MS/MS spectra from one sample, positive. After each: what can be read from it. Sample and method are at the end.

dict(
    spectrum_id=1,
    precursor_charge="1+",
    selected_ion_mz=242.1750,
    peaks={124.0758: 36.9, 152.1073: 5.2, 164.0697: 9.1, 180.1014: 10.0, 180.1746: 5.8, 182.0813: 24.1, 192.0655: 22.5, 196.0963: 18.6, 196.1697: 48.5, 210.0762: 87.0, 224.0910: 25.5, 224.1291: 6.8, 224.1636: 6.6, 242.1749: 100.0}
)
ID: Fragments with one fitting formula: 152.1073 C9H14NO+, 124.0758 C7H10NO+. Formula: undetermined. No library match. Retention time: 227 s.

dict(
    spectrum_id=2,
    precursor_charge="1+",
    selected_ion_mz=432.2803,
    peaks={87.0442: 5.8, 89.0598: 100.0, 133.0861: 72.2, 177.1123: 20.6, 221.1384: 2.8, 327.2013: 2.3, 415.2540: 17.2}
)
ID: Fragments with one fitting formula: 89.0598 C4H9O2+, 87.0442 C4H7O2+. Formula: undetermined. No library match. Retention time: 227 s.

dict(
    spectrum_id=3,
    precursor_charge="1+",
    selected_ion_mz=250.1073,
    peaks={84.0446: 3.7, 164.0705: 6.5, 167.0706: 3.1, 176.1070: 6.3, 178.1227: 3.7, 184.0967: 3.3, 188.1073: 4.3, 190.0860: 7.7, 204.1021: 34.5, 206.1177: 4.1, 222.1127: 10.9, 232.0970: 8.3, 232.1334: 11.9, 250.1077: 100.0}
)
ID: Fragments with one fitting formula: 84.0446 C4H6NO+. Formula: undetermined. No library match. Retention time: 228 s.

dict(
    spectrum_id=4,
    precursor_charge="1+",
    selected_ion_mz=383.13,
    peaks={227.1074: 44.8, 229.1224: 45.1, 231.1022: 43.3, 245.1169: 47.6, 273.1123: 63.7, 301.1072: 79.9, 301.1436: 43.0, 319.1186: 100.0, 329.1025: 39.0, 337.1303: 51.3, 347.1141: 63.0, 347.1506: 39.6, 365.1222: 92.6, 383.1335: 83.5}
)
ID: Probably not a sample metabolite as such: calcium adduct ion, CaC18H28O4Cl+. Retention time: 228 s.

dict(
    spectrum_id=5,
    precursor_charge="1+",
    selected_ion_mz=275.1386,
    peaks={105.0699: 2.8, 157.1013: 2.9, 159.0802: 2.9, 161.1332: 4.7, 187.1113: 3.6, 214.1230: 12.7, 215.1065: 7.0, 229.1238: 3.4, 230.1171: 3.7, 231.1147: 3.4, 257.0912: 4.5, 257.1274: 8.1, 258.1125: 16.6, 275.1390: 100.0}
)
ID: Fragments with one fitting formula: 161.1332 C12H17+, 105.0699 C8H9+. Formula: undetermined. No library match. Retention time: 229 s.

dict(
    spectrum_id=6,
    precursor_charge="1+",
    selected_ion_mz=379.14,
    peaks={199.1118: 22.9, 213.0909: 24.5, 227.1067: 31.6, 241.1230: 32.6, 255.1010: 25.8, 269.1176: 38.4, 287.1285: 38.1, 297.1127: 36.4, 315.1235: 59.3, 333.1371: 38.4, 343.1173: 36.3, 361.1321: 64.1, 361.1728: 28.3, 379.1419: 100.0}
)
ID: Formula: undetermined. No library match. Retention time: 231 s.

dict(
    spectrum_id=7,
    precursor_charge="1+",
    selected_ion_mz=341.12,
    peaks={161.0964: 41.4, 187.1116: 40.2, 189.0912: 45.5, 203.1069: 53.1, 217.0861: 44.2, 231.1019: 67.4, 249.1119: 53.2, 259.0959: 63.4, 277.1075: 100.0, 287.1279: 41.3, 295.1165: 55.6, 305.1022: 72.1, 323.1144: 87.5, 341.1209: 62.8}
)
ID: Probably not a sample metabolite as such: calcium adduct ion, CaC14H25N2O3S+. Retention time: 231 s.

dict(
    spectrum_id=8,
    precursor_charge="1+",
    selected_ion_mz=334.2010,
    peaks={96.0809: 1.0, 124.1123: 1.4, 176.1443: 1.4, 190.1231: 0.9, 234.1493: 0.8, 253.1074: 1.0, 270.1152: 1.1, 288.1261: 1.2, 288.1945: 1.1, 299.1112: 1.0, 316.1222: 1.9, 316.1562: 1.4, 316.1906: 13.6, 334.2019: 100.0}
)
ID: Fragments with one fitting formula: 124.1123 C8H14N+, 96.0809 C6H10N+. Formula: undetermined. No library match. Retention time: 232 s.

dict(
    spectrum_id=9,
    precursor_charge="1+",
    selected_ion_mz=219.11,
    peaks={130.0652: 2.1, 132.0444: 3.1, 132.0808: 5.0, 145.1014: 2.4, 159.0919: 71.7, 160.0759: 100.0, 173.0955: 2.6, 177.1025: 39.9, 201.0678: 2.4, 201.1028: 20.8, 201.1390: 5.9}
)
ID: Formula: undetermined. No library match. Retention time: 233 s.

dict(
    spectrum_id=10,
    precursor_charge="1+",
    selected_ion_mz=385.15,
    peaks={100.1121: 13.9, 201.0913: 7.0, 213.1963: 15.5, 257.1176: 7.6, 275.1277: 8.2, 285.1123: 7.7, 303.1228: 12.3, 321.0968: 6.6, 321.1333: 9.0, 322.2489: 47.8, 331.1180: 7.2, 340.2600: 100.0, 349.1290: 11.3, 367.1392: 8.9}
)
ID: Probably not a sample metabolite as such: calcium adduct ion, CaC12H29N2O9+. Retention time: 235 s.

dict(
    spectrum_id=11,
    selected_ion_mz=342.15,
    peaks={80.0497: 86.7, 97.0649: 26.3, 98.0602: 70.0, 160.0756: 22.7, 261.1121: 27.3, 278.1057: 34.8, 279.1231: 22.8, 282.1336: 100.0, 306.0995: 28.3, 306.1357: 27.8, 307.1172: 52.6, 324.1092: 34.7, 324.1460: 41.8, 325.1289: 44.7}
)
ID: Fragments with one fitting formula: 98.0602 C5H8NO+, 97.0649 C6H9O+, 80.0497 C5H6N+. Formula: undetermined. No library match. Retention time: 235 s.

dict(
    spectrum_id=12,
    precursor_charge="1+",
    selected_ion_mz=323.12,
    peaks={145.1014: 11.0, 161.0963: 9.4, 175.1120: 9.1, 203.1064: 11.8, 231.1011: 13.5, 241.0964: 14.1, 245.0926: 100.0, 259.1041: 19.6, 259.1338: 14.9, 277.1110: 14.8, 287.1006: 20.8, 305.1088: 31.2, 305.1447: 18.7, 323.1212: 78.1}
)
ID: Probably not a sample metabolite as such: calcium adduct ion, CaC15H24N2OCl+. Retention time: 236 s.

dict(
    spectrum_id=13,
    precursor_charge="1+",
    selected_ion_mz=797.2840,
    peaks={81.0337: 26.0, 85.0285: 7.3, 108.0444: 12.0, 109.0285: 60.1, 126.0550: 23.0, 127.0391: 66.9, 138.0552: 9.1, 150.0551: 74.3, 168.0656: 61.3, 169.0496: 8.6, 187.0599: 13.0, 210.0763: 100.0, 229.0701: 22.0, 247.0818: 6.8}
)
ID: Fragments with one fitting formula: 168.0656 C8H10NO3+, 138.0552 C7H8NO2+, 127.0391 C6H7O3+, 126.0550 C6H8NO2+, 109.0285 C6H5O2+, 108.0444 C6H6NO+, 85.0285 C4H5O2+, 81.0337 C5H5O+. Formula: undetermined. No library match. Retention time: 237 s.

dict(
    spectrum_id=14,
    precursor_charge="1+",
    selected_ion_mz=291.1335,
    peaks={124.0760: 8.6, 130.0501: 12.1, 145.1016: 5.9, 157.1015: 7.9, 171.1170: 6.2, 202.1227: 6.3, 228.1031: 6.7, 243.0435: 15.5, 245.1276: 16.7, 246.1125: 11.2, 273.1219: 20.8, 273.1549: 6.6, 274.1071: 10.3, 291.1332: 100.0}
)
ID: Fragments with one fitting formula: 130.0501 C5H8NO3+, 124.0760 C7H10NO+. Formula: undetermined. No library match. Retention time: 238 s.

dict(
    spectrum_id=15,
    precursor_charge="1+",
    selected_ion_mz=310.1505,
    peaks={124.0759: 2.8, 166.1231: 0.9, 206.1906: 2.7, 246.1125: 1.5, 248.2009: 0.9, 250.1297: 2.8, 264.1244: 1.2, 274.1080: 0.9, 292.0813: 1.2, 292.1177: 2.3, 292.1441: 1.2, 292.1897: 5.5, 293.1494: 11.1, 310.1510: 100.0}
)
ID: Formula: undetermined. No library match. Retention time: 238 s.

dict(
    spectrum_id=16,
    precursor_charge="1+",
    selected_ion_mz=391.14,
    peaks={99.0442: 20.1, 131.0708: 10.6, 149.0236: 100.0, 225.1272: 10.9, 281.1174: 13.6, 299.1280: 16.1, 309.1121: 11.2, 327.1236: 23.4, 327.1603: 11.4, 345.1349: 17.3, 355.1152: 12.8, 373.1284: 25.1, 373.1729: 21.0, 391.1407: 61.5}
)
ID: Fragments with one fitting formula: 131.0708 C6H11O3+, 99.0442 C5H7O2+. Formula: undetermined. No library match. Retention time: 244 s.

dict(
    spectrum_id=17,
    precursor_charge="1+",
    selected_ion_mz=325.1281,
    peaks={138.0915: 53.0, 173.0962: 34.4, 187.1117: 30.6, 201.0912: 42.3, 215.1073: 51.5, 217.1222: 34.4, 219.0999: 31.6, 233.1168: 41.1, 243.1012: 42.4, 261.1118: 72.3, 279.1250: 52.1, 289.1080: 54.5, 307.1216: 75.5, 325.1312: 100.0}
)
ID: Fragments with one fitting formula: 138.0915 C8H12NO+. Formula: undetermined. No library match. Retention time: 245 s.

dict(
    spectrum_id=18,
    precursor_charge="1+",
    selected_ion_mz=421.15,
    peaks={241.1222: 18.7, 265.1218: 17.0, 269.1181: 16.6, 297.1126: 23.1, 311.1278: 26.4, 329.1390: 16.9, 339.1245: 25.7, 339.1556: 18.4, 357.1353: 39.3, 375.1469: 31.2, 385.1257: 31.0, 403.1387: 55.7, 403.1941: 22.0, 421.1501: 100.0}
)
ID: Formula: undetermined. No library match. Retention time: 246 s.

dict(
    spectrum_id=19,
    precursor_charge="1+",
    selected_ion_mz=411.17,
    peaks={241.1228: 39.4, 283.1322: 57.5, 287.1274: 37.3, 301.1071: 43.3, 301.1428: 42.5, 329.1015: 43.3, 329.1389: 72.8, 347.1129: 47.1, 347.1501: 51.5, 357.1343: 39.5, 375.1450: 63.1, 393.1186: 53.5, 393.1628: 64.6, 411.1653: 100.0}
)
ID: Likely metal adduct ion. This scan alone may not settle the call. Retention time: 249 s.

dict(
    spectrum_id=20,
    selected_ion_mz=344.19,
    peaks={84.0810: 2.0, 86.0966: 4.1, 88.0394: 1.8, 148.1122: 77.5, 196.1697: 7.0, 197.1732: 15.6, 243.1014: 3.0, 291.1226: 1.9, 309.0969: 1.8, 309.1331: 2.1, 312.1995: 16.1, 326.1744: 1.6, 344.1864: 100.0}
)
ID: Fragments with one fitting formula: 148.1122 C10H14N+, 86.0966 C5H12N+. Formula: undetermined. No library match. Retention time: 250 s.

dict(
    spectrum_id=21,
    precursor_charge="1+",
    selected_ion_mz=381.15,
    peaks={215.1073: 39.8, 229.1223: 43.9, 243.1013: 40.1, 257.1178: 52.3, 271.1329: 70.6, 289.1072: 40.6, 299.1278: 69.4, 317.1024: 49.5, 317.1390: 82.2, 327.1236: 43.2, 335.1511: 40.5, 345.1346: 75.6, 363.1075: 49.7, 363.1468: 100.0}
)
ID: Probably not a sample metabolite as such: calcium adduct ion, CaC14H31NO6S+. Retention time: 250 s.

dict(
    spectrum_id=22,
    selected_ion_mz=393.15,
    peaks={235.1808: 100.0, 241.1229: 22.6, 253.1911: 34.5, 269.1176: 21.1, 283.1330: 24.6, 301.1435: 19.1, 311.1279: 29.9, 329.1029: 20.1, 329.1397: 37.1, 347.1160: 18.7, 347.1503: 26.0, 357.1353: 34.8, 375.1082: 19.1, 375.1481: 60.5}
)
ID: Probably not a sample metabolite as such: calcium adduct ion, CaC15H31NO6S+. Retention time: 250 s.

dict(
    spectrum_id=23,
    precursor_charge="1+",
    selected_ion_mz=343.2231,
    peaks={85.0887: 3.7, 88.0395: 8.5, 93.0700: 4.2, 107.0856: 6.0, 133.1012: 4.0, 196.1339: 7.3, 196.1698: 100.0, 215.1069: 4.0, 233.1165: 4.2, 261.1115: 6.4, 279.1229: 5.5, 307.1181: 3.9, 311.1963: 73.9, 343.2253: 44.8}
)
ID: Fragments with one fitting formula: 107.0856 C8H11+, 88.0395 C3H6NO2+. Formula: undetermined. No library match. Retention time: 251 s.

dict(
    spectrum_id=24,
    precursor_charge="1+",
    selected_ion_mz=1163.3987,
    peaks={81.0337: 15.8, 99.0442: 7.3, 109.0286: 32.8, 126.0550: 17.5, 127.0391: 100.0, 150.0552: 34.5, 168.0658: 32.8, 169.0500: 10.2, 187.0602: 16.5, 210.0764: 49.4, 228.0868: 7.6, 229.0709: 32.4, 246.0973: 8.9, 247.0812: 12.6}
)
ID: Fragments with one fitting formula: 169.0500 C8H9O4+, 168.0658 C8H10NO3+, 127.0391 C6H7O3+, 126.0550 C6H8NO2+, 109.0286 C6H5O2+, 99.0442 C5H7O2+, 81.0337 C5H5O+. Formula: undetermined. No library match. Retention time: 251 s.

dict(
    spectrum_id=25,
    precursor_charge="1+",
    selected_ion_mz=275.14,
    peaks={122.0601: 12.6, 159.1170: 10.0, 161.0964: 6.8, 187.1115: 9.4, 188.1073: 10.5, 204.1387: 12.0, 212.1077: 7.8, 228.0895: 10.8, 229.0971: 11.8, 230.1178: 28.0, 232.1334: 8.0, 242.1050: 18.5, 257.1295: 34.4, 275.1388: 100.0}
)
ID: Fragments with one fitting formula: 122.0601 C7H8NO+. Formula: undetermined. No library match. Retention time: 253 s.

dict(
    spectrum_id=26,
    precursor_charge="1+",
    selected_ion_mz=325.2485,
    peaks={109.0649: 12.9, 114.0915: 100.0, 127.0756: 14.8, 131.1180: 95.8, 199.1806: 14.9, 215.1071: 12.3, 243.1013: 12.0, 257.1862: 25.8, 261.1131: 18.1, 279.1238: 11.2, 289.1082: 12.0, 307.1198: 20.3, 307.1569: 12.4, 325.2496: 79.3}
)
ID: Fragments with one fitting formula: 131.1180 C6H15N2O+, 127.0756 C7H11O2+, 114.0915 C6H12NO+, 109.0649 C7H9O+. Formula: undetermined. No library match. Retention time: 254 s.

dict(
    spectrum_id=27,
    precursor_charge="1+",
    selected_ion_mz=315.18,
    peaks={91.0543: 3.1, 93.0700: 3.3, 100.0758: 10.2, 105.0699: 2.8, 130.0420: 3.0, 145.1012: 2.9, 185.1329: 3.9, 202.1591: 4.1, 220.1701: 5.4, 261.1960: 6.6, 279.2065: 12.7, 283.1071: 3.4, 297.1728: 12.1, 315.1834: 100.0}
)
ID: Fragments with one fitting formula: 105.0699 C8H9+, 100.0758 C5H10NO+, 93.0700 C7H9+, 91.0543 C7H7+. Formula: undetermined. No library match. Retention time: 254 s.

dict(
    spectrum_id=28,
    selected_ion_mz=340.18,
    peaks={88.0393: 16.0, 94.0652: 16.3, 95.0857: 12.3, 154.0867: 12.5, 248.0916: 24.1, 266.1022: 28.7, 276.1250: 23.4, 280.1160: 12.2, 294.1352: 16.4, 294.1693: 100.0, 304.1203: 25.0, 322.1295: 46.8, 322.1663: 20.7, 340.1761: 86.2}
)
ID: Probably not a sample metabolite as such: calcium adduct ion, CaC16H30NO4+. Retention time: 255 s.

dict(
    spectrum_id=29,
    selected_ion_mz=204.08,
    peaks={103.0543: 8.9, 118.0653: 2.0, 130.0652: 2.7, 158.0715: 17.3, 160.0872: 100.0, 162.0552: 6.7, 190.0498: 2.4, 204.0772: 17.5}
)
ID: Fragments with one fitting formula: 103.0543 C8H7+. Formula: undetermined. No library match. Retention time: 255 s.

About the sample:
Source given for the study: environmental samples
Instrument: Q Exactive
Sample: latitude and longitude as deposited: 34.85 N, 121.49 W; method: C18 reverse phase, positive ESI, Q Exactive; extract: PPL solid-phase extraction, methanol elution; material: seawater dissolved organic matter
Dataset: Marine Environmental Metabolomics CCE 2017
